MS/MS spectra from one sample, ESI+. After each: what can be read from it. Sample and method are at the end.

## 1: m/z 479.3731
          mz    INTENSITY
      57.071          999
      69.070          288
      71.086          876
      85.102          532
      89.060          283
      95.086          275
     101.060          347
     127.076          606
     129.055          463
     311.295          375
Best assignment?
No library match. No confident formula. Fragments with one fitting formula: 129.055 C6H9O3+, 127.076 C7H11O2+, 101.060 C5H9O2+, 95.086 C7H11+, 89.060 C4H9O2+, 85.102 C6H13+, 71.086 C5H11+, 69.070 C5H9+. RT 8.5 min.

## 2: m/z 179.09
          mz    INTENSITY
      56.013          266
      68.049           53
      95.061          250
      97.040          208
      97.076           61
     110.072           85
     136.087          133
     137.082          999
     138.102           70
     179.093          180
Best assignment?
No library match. No confident formula. Fragments with one fitting formula: 137.082 C6H9N4+, 110.072 C5H8N3+, 97.076 C5H9N2+, 97.040 C4H5N2O+, 95.061 C5H7N2+, 68.049 C4H6N+, 56.013 C2H2NO+. RT 8.5 min.

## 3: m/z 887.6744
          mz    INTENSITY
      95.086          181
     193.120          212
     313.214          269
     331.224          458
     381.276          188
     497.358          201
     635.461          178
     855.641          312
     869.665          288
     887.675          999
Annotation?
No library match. No confident formula. Fragments with one fitting formula: 95.086 C7H11+. RT 8.5 min.

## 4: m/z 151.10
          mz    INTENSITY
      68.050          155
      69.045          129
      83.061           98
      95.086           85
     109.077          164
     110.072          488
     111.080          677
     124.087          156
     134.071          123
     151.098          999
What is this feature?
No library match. No confident formula. Fragments with one fitting formula: 124.087 C6H10N3+, 110.072 C5H8N3+, 109.077 C6H9N2+, 95.086 C7H11+, 83.061 C4H7N2+. RT 8.5 min.

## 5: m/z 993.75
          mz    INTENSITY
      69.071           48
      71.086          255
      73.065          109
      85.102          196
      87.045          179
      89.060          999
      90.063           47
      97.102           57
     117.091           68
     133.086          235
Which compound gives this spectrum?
Ion C50H106NO17+, likely [M+NH4]+ of C50H102O17; structure open. The selected precursor is its M+1 isotope peak. Confidence 0.86. RT 8.6 min.

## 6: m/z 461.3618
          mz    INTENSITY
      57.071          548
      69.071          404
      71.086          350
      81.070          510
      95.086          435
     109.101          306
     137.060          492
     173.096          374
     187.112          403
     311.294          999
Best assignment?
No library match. No confident formula. Fragments with one fitting formula: 109.101 C8H13+, 95.086 C7H11+, 81.070 C6H9+. RT 8.5 min.

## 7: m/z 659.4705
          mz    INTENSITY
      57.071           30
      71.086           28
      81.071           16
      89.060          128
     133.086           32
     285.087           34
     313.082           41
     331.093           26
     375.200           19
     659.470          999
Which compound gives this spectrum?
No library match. No confident formula. Fragments with one fitting formula: 133.086 C6H13O3+, 89.060 C4H9O2+, 81.071 C6H9+, 71.086 C5H11+. RT 8.5 min.

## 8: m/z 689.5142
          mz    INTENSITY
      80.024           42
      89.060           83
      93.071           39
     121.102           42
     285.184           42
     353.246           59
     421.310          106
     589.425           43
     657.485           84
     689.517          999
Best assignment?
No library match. No confident formula. Fragments with one fitting formula: 93.071 C7H9+, 89.060 C4H9O2+, 80.024 C3H2N3+. RT 8.5 min.

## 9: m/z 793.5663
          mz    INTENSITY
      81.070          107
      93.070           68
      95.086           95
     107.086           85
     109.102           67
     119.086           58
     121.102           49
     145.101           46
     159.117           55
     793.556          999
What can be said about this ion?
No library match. No confident formula. Fragments with one fitting formula: 159.117 C12H15+, 145.101 C11H13+, 119.086 C9H11+, 109.102 C8H13+, 107.086 C8H11+, 95.086 C7H11+, 93.070 C7H9+, 81.070 C6H9+. RT 8.5 min.

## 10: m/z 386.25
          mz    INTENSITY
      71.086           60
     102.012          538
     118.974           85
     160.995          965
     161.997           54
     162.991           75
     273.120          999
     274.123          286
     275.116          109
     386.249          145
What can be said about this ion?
Best ion formula, uncertain: C19H37N4S2+. The selected precursor is its M+1 isotope peak. Confidence 0.69. RT 8.5 min.

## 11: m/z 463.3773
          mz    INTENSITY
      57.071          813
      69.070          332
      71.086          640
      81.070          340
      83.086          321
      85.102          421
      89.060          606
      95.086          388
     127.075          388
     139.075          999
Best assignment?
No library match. No confident formula. Fragments with one fitting formula: 127.075 C7H11O2+, 95.086 C7H11+, 89.060 C4H9O2+, 85.102 C6H13+, 83.086 C6H11+, 81.070 C6H9+, 71.086 C5H11+, 69.070 C5H9+. RT 8.5 min.

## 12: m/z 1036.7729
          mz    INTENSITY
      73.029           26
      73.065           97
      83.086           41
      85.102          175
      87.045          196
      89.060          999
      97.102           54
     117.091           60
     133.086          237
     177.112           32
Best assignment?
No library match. No confident formula. Fragments with one fitting formula: 133.086 C6H13O3+, 117.091 C6H13O2+, 97.102 C7H13+, 89.060 C4H9O2+, 87.045 C4H7O2+, 85.102 C6H13+, 73.065 C4H9O+. RT 8.6 min.

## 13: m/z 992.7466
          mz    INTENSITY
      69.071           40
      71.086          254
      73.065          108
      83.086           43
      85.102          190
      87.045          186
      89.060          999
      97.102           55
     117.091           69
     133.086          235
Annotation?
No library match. No confident formula. Fragments with one fitting formula: 133.086 C6H13O3+, 117.091 C6H13O2+, 97.102 C7H13+, 89.060 C4H9O2+, 87.045 C4H7O2+, 85.102 C6H13+. RT 8.6 min.

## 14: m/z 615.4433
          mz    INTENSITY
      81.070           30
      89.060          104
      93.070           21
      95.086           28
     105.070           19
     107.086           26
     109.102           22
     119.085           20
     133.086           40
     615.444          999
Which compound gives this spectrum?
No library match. No confident formula. Fragments with one fitting formula: 133.086 C6H13O3+, 119.085 C9H11+, 109.102 C8H13+, 107.086 C8H11+, 105.070 C8H9+, 95.086 C7H11+, 93.070 C7H9+, 89.060 C4H9O2+, 81.070 C6H9+. RT 8.5 min.

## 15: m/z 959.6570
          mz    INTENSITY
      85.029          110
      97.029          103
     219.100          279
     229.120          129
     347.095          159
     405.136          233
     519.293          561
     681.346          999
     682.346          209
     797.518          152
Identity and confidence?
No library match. No confident formula. Fragments with one fitting formula: 97.029 C5H5O2+, 85.029 C4H5O2+. RT 8.5 min.

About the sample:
Source: Euphorbiaceae
MS platform: Q-Exactive Plus
Preparation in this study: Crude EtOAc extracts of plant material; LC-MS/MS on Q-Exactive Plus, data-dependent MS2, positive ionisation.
Method: Q-Exactive Plus, ddMS2, positive mode
Setting: New Caledonia
Extract: ethyl acetate
Material: plant crude extract
Dataset: New Caledonian Euphorbiaceae part2
Repository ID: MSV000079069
